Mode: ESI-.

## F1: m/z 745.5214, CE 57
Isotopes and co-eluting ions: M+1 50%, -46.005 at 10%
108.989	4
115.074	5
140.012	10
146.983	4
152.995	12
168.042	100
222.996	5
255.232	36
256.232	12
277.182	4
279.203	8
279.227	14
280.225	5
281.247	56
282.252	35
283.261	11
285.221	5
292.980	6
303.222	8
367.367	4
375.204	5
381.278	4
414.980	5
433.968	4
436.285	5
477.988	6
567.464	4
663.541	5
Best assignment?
Best ion formula, uncertain: C43H74N2O6P-. Observed at 11.2 min.
Peak assignments: 663.541 C43H71N2O3- | 381.278 C26H37O2- | 367.367 C23H47N2O- | 285.221 C20H29O- | 283.261 C18H35O2- | 281.247 C18H33O2- | 280.225 C17H30NO2- | 255.232 C16H31O2- | 168.042 C4H11NO4P- | 152.995 C3H6O5P- | 140.012 C2H7NO4P-

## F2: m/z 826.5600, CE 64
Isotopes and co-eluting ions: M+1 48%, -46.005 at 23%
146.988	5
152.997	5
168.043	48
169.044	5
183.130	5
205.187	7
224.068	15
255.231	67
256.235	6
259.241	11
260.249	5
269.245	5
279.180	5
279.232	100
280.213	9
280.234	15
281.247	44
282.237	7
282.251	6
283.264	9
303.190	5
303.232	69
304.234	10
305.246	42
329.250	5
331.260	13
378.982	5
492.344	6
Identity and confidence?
Best ion formula, uncertain: C45H81NO10P-. Observed at 11.3 min.
Peak assignments: 492.344 C25H51NO6P- | 331.260 C22H35O2- | 305.246 C20H33O2- | 281.247 C18H33O2- | 279.232 C18H31O2- | 279.180 C13H27O6- | 269.245 C17H33O2- | 259.241 C19H31- | 255.231 C16H31O2- | 224.068 C7H15NO5P- | 168.043 C4H11NO4P-

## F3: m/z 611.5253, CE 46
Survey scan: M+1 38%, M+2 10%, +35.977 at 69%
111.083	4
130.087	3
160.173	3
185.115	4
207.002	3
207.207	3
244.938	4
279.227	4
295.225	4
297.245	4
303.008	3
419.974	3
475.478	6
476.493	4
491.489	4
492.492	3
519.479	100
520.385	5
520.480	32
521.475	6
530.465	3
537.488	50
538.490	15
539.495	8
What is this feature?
Best ion formula, uncertain: C37H71O6-. A better scan would help confirm this. Observed at 10.7 min.

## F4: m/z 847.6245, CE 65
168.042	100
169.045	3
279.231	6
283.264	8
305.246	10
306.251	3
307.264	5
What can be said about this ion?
A weak lead: PE 40:1, C45H88NO8P, [M+HCOO]-. What was isolated is the M+1 isotope of that ion. Observed at 11.4 min.

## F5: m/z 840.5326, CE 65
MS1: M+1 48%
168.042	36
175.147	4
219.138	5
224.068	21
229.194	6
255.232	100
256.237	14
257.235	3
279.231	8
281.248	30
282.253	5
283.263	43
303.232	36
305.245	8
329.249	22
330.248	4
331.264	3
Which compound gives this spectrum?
Best ion formula, uncertain: C45H79NO11P-. Observed at 11.3 min.
Peak assignments: 305.245 C20H33O2- | 303.232 C20H31O2- | 283.263 C18H35O2- | 281.248 C18H33O2- | 279.231 C18H31O2- | 255.232 C16H31O2- | 229.194 C17H25- | 224.068 C7H15NO5P- | 219.138 C14H19O2- | 168.042 C4H11NO4P-

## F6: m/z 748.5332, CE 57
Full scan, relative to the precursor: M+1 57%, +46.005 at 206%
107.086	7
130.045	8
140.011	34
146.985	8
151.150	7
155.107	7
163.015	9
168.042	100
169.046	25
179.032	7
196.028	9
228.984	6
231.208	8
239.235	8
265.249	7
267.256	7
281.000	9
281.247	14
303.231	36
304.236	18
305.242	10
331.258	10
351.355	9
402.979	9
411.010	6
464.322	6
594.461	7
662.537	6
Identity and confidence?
Unknown. Observed at 11.0 min.

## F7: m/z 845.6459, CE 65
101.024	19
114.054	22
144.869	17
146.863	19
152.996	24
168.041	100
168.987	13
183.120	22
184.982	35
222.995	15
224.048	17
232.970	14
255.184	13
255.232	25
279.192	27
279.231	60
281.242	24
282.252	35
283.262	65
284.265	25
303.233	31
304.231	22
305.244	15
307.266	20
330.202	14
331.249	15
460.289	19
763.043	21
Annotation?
Not annotated. Observed at 11.1 min.

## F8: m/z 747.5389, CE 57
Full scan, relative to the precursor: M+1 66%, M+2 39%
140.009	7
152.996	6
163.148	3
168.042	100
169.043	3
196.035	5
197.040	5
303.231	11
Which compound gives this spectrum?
A weak lead: SM 38:6;O2, C43H77N2O6P, [M-H]-. Observed at 10.9 min.
Peak assignments: 303.231 C20H31O2- | 196.035 C5H11NO5P- | 168.042 C4H11NO4P-

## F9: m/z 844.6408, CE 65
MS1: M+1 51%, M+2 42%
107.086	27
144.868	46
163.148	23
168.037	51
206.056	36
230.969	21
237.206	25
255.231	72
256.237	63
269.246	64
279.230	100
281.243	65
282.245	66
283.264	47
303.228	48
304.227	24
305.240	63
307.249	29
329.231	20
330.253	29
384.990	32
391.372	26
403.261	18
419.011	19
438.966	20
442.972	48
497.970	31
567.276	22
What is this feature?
Not annotated. Observed at 11.0 min.

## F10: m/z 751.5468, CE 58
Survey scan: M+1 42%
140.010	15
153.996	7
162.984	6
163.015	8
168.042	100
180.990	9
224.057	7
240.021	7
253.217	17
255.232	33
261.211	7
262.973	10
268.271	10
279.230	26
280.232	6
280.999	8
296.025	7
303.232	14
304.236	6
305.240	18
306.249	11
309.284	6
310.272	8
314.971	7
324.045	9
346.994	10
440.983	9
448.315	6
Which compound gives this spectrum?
A weak lead: PE O-38:5, C43H78NO7P, [M-H]-. What was isolated is the M+1 isotope of that ion. Observed at 11.1 min.

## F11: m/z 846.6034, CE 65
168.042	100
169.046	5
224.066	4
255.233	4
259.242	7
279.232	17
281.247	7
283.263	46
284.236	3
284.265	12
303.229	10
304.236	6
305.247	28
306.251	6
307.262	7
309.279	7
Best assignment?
Best ion formula, uncertain: C49H84NO10-. Observed at 11.3 min.
Peak assignments: 309.279 C20H37O2- | 307.262 C20H35O2- | 305.247 C20H33O2- | 303.229 C20H31O2- | 283.263 C18H35O2- | 281.247 C18H33O2- | 279.232 C18H31O2- | 259.242 C19H31- | 168.042 C8H8O4-•

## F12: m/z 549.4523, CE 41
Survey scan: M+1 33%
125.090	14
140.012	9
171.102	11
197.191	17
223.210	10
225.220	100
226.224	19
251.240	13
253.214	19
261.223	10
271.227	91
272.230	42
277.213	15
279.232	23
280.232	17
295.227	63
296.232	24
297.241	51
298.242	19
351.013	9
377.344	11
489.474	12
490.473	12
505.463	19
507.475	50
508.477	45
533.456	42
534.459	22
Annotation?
Mass differences fit CO2 to 505.463. Observed at 10.7 min.

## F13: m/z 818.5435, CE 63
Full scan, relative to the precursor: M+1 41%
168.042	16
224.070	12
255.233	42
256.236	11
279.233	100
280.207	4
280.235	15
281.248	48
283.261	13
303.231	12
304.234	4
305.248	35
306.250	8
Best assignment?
Best ion formula, uncertain: C44H82ClNO8P-. Observed at 11.1 min.

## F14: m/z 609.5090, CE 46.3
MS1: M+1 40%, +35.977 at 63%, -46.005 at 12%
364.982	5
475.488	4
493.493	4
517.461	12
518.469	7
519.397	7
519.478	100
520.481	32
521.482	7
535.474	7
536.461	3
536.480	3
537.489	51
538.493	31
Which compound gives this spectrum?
Ranked ion formulas (unconfirmed): C36H70N2O3P- 0.08. Observed at 10.8 min.

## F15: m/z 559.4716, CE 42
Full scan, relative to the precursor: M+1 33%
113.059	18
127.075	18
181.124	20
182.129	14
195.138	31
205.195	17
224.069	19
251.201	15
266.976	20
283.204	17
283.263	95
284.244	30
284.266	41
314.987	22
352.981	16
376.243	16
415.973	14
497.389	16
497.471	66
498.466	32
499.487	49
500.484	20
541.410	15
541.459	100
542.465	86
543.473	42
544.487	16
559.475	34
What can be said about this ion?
Mass differences fit H2O to 541.459. Ranked ion formulas (unconfirmed): C36H63O4- 0.83. If right, neutral C36H64O4, [M-H]-. Under C36H63O4-: peaks explained: 541.459 C36H61O3-, 497.471 C35H61O-, 283.263 C18H35O2-, 283.204 C20H27O-, 205.195 C15H25-, 195.138 C12H19O2-, 127.075 C7H11O2-, 113.059 C6H9O2-. Observed at 10.7 min.

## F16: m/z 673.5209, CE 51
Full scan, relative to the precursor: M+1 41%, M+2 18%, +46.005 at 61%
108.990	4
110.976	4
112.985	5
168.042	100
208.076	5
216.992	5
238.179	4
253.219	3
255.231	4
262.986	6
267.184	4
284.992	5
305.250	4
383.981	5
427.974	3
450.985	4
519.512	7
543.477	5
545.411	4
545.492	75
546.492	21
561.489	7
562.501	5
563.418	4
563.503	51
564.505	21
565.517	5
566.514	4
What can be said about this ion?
Ranked ion formulas (unconfirmed): C37H74N2O6P- 0.10. Observed at 10.8 min.

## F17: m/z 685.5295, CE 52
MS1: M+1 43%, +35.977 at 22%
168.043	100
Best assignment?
Probably SM 33:2;O2, C38H75N2O6P, as [M-H]-. Observed at 10.9 min.
Peak assignments: 168.043 C4H11NO4P-

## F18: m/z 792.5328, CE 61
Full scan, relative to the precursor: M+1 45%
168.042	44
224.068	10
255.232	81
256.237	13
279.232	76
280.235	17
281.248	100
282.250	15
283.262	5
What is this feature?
Best ion formula, uncertain: C41H79NO11P-. This spectrum alone may not be enough to confirm it. Observed at 11.4 min.
Peak assignments: 283.262 C18H35O2- | 281.248 C18H33O2- | 279.232 C18H31O2- | 255.232 C16H31O2- | 224.068 C7H15NO5P- | 168.042 C4H11NO4P-

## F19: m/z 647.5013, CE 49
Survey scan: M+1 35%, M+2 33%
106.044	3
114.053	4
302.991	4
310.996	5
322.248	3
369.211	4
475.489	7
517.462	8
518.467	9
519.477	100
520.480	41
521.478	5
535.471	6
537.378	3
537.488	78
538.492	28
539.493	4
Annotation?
Best ion formula, uncertain: C37H72ClO6-. This ion alone may not settle the call. Observed at 10.8 min.
Peak assignments: 535.471 C34H63O4- | 519.477 C34H63O3-

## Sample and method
Species: Homo sapiens
Mass spectrometer: Agilent 6550 QTOF
Clinical group: unexplained infertility
Material: follicular fluid
Method: RPLC negative mode
This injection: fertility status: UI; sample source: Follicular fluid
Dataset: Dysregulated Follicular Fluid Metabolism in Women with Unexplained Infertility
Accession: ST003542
